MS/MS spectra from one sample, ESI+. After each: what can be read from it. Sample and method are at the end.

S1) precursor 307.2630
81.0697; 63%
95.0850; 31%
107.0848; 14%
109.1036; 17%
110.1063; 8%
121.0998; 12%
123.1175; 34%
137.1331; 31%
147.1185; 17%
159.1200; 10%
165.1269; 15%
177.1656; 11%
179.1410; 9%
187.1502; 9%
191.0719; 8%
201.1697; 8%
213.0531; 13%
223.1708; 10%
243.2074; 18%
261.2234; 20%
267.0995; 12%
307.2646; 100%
Ion formula C20H35O2+; adduct and structure open. Retention 649 s.

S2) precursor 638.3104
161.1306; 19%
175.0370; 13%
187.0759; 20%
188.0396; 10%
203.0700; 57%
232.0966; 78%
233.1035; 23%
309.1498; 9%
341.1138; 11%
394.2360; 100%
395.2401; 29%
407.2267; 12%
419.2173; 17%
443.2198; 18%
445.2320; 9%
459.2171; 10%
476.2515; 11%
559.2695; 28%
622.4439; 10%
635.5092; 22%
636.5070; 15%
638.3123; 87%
Formula candidates: C32H49NO10P+ 0.21. Retention 650 s.

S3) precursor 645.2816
129.0680; 2%
163.1496; 2%
189.0563; 5%
211.0950; 2%
265.0845; 44%
266.0840; 9%
272.0514; 2%
273.0658; 2%
283.0970; 2% "C17H15O4+"
288.0839; 3%
310.1085; 4%
319.0934; 6% "C18H16NaO4+"
334.1198; 22% "C21H18O4+•"
335.1209; 14%
336.1206; 4%
338.1041; 3%
401.2882; 2%
403.1891; 14%
448.2136; 3%
643.3306; 3%
645.2826; 100% "C39H42NaO7+ (precursor)"
C39H42NaO7+; most likely C39H42O7 as [M+Na]+. No structure assigned. Estimated probability 0.89. Retention 651 s.

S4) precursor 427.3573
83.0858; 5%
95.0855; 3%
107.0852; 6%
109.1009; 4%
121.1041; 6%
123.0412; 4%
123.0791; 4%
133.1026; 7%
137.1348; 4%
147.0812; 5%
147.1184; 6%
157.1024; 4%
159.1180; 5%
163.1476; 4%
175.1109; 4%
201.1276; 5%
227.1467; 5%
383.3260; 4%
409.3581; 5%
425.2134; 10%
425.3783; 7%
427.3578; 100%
Best ion formula, uncertain: C29H47O2+. Retention 651 s.

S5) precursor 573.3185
81.0328; 9% "C5H5O+"
121.0272; 11%
125.0578; 11% "C5H10NaO2+"
163.1450; 6%
183.0985; 4% "C8H16NaO3+"
187.0752; 5% "C12H11O2+"
229.0881; 5%
243.1723; 30% "C15H24NaO+"
244.1772; 6%
251.0664; 6% "C14H12NaO3+"
251.1234; 4%
345.2404; 100%
346.2432; 7%
347.2484; 5%
349.1433; 12% "C22H21O4+"
378.2474; 6%
381.2070; 6% "C24H29O4+"
394.2445; 6%
554.3638; 9%
570.2539; 7%
Best ion formula, uncertain: C34H46NaO6+. Estimated probability 0.57. Retention 651 s.

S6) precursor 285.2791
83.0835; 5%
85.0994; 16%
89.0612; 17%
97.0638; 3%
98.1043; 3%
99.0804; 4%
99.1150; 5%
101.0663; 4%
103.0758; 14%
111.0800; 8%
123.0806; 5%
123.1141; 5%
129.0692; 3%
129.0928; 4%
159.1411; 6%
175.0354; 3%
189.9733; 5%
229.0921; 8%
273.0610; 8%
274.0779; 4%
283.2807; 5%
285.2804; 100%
Ion formula C18H37O2+; adduct and structure open. Retention 655 s.

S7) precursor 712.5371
119.0841; 4%
121.1009; 4% "C9H13+"
122.0961; 5% "C8H12N+"
133.1008; 6% "C10H13+"
231.2096; 12% "C17H27+"
243.2103; 7% "C18H27+"
248.2367; 19% "C17H30N+"
249.2400; 4%
260.2372; 100% "C18H30N+"
261.2417; 21%
272.2593; 4% "C16H34NO2+"
278.2493; 16% "C18H32NO+"
502.4659; 6%
514.4594; 23%
515.4658; 11% "C31H63O5+"
516.4791; 4% "C34H62NO2+"
532.4751; 93% "C34H62NO3+"
533.4780; 43%
534.4777; 8%
694.5255; 82% "C40H72NO8+ loss of H2O"
695.5325; 30% "C40H73NO8+•"
696.5290; 11%
A weak lead: HexCer 34:3;O3, C40H73NO9, [M+H]+. Estimated probability 0.58. Retention 656 s.

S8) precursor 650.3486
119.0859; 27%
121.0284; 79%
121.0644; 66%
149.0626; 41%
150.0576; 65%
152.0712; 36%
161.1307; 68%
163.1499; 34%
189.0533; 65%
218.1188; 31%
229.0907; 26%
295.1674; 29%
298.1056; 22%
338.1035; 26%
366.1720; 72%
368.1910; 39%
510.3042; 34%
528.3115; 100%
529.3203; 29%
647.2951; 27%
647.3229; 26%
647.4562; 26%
Fragments with one fitting formula: 152.0712 C8H10NO2+, 119.0859 C9H11+. Retention 656 s.

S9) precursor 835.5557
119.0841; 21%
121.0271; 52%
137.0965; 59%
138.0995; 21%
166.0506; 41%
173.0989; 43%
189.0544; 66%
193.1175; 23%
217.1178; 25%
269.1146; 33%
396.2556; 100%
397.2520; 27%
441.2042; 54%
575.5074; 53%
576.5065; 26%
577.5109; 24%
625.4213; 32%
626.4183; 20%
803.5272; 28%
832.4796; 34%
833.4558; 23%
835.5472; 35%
Best ion formula, uncertain: C47H79O12+. A better scan would help confirm this. Retention 657 s.

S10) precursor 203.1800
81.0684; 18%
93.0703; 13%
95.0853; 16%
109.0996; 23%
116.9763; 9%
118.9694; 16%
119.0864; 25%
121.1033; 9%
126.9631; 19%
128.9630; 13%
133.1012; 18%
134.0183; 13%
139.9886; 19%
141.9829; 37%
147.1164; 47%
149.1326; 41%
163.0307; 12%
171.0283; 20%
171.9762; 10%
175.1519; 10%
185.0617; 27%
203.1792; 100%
Ion formula C15H23+; adduct and structure open. Retention 658 s.

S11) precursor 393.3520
81.0691; 11% "C6H9+"
83.0853; 100% "C6H11+"
84.0892; 6%
97.1016; 13% "C7H13+"
107.0860; 6% "C8H11+"
121.0999; 8%
131.0830; 4%
133.1016; 10% "C10H13+"
137.1335; 5% "C10H17+"
139.1492; 21%
145.1003; 12% "C11H13+"
147.1147; 4%
157.0998; 13%
159.1130; 6%
165.1660; 4%
187.1504; 5%
201.1640; 5% "C15H21+"
253.1949; 18% "C19H25+"
295.2404; 11% "C22H31+ loss of C7H14"
309.2573; 18% "C23H33+ loss of C6H12"
393.3527; 92% "C29H45+ (precursor)"
Best ion formula, uncertain: C29H45+. Estimated probability 0.68. Retention 658 s.
Ranked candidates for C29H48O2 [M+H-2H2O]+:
24% 7alpha-Hydroxystigmasterol, CCC(C=CC(C)C1CCC2C3C(O)C=C4CC(O)CCC4(C)C3CCC12C)C(C)C
11% CCC(C=CC(C)C1CCC2C3CC=C4CC(O)CC(O)C4(C)C3CCC12C)C(C)C
3% CCC(C=CC(C)C1CCC2C3CC=C4CC(O)CCC4(C)C3(O)CCC12C)C(C)C
62% other

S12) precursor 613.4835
81.0693; 4% "C6H9+"
95.0829; 3%
121.1010; 3% "C9H13+"
133.1001; 3% "C10H13+"
145.1011; 3% "C11H13+"
149.1298; 3%
159.1186; 4%
161.1344; 3%
185.1324; 3% "C14H17+"
219.1726; 3%
223.0616; 3%
229.0863; 4% "C14H13O3+"
259.2045; 4% "C18H27O+"
261.2228; 9% "C18H29O+"
333.2458; 6%
335.2588; 17% "C21H35O3+"
337.2726; 9% "C21H37O3+"
355.0674; 6%
371.1031; 8%
595.4711; 12% "C39H63O4+ loss of H2O"
596.4783; 3% "C39H64O4+•"
613.4835; 100% "C39H65O5+ (precursor)"
C39H65O5+; most likely C39H64O5 as [M+H]+. No structure assigned. Estimated probability 0.83. Retention 663 s.

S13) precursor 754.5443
116.0740; 1%
133.1007; 1% "C10H13+"
211.1084; 1%
243.1692; 1%
259.0975; 1% "C15H15O4+"
307.1949; 1% "C21H25NO+•"
313.1542; 1%
317.1324; 1%
318.2472; 1%
338.1020; 1%
354.1318; 1%
383.2168; 1%
415.2249; 1%
421.3047; 1%
500.2202; 1%
500.3215; 1%
523.3751; 1%
592.5039; 1%
627.2219; 1%
752.3815; 1%
752.5310; 1%
754.5452; 100% "C40H77NNaO10+ (precursor)"
C40H77NNaO10+; most likely C40H77NO10 as [M+Na]+. No structure assigned. A better scan would help confirm this. Estimated probability 0.74. Retention 665 s.

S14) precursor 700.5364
81.0687; 14%
115.0929; 15%
173.0919; 13%
228.1010; 13% "C14H14NO2+"
231.2090; 14%
237.2372; 14%
248.2368; 84% "C17H30N+"
249.2379; 21%
250.2553; 18%
257.0804; 24% "C15H13O4+"
262.2531; 78% "C18H32N+"
313.1372; 14%
381.2034; 78% "C24H29O4+"
382.2109; 14%
502.4647; 52% "C33H60NO2+"
503.4699; 16%
520.4733; 49% "C33H62NO3+"
521.4682; 30% "C37H61O+"
682.5233; 100% "C39H72NO8+ loss of H2O"
683.5343; 66% "C39H73NO8+•"
697.3427; 16%
697.4254; 17%
C39H74NO9+; most likely C39H73NO9 as [M+H]+. No structure assigned. Class: Sphingolipids. Estimated probability 0.99. Retention 665 s.

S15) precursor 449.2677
189.0550; 4% "C11H9O3+"
227.0703; 4% "C14H11O3+"
229.0858; 14% "C14H13O3+"
241.0832; 4%
283.0968; 9% "C17H15O4+"
313.1411; 5%
325.1435; 12% "C20H21O4+"
337.1460; 4%
339.1590; 23% "C21H23O4+"
351.1598; 6% "C22H23O4+ loss of C7H14"
353.2115; 9% "C23H29O3+ loss of C6H8O"
381.2063; 100% "C24H29O4+ loss of C5H8"
382.2069; 26%
449.2660; 14% "C29H37O4+ (precursor)"
Best ion formula, uncertain: C29H37O4+. Estimated probability 0.58. Retention 667 s.

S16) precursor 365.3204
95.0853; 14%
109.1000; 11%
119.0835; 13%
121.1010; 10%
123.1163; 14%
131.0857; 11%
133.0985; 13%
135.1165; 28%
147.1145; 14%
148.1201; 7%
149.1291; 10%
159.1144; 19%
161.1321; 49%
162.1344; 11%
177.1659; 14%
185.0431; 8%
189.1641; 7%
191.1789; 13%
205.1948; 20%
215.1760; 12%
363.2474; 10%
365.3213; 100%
Best ion formula, uncertain: C27H41+. Retention 668 s.

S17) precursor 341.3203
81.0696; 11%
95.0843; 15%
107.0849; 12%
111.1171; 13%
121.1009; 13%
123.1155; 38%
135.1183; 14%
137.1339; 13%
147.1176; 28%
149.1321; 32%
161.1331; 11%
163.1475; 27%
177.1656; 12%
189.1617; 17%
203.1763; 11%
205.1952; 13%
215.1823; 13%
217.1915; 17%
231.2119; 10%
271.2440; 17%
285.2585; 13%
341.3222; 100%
Ion formula C25H41+; adduct and structure open. Retention 668 s.

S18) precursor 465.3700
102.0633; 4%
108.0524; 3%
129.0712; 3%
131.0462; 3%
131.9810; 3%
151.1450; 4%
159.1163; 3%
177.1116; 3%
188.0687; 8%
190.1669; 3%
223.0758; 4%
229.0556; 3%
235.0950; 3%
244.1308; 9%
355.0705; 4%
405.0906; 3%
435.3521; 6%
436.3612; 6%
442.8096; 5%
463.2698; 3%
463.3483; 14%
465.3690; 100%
Ion formula C30H50NaO2+; adduct and structure open. Another ion of the same compound would help confirm this. Retention 668 s.

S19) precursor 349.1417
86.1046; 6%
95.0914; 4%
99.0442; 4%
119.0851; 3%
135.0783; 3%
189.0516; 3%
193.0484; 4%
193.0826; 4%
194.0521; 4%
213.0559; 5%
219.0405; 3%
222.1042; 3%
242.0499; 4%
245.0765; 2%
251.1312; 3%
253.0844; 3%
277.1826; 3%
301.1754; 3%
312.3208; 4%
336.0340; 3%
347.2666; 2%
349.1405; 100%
Ion formula C20H22NaO4+; adduct and structure open. Another ion of the same compound would help confirm this. Retention 670 s.

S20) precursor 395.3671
81.0695; 7% "C6H9+"
85.1015; 8% "C6H13+"
93.0720; 4%
95.0859; 5% "C7H11+"
97.1004; 3% "C7H13+"
109.1029; 3%
119.0856; 4% "C9H11+"
121.1007; 4% "C9H13+"
123.1171; 3% "C9H15+"
133.1008; 11% "C10H13+"
145.1020; 16% "C11H13+"
147.1175; 7% "C11H15+"
159.1159; 9% "C12H15+"
160.1188; 3%
163.1457; 3%
173.1342; 3%
201.1604; 3%
241.2011; 6%
255.2106; 5% "C19H27+"
275.2764; 4%
289.2900; 3% "C21H37+"
395.3690; 100% "C29H47+ (precursor)"
Best ion formula, uncertain: C29H47+. Class: Steroids and steroid derivatives. Estimated probability 0.90. Retention 670 s.
Ranked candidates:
8% Ikshusterol, CCC(CCC(C)C1CCC2C3C(O)C=C4CC(O)CCC4(C)C3CCC12C)C(C)C as [M+H-2H2O]+
6% CCC(C=CC(C)C1CCC2C3CC=C4C=CCCC4(C)C3CCC12C)C(C)C as [M+H]+
4% CCC(C=CC(C)C1CCC2C3CC=C4CC=CCC4(C)C3CCC12C)C(C)C as [M+H]+
82% other

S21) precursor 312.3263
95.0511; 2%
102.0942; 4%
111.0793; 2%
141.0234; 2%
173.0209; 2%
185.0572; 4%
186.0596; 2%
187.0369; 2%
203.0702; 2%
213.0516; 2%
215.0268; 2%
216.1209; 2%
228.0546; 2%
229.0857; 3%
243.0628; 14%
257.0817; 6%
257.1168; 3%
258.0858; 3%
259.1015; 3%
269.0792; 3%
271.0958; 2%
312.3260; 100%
Best ion formula, uncertain: C20H42NO+. A better scan would help confirm this. Retention 671 s.

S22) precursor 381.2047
121.0293; 19% "C7H5O2+"
155.0885; 8%
189.1293; 6%
201.0560; 7%
211.0767; 11% "C14H11O2+"
215.0347; 9% "C12H7O4+"
215.0709; 9% "C13H11O3+"
215.1147; 7%
227.0638; 7%
240.0757; 6%
242.0888; 12%
257.0801; 70% "C15H13O4+"
257.1228; 7%
258.0876; 12% "C15H14O4+•"
270.0844; 7%
271.0979; 19% "C16H15O4+"
313.1422; 100% "C19H21O4+ loss of C5H8"
314.1458; 15%
325.1402; 12%
339.1670; 7%
379.1779; 6%
381.2059; 44% "C24H29O4+ (precursor)"
C24H29O4+; most likely C24H28O4 as [M+H]+. No structure assigned. A better scan would help confirm this. Estimated probability 0.79. Retention 672 s.
Ranked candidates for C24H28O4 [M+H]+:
34% Ponfolin, C=CC(C)(C)Oc1c2c(c(C(C)(C)C=C)c3oc(=O)ccc13)OC(C)(C)C=C2
4% Clausarin, C=CC(C)(C)c1cc2c(O)c3c(c(C(C)(C)C=C)c2oc1=O)OC(C)(C)C=C3
62% other

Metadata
Sample origin: Citrus sinensis
Mass spectrometer: maXis 4G
Preparation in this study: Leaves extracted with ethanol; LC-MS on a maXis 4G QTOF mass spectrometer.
Method: maXis 4G LC-MS
Extract: ethanol
Material: leaf
Project: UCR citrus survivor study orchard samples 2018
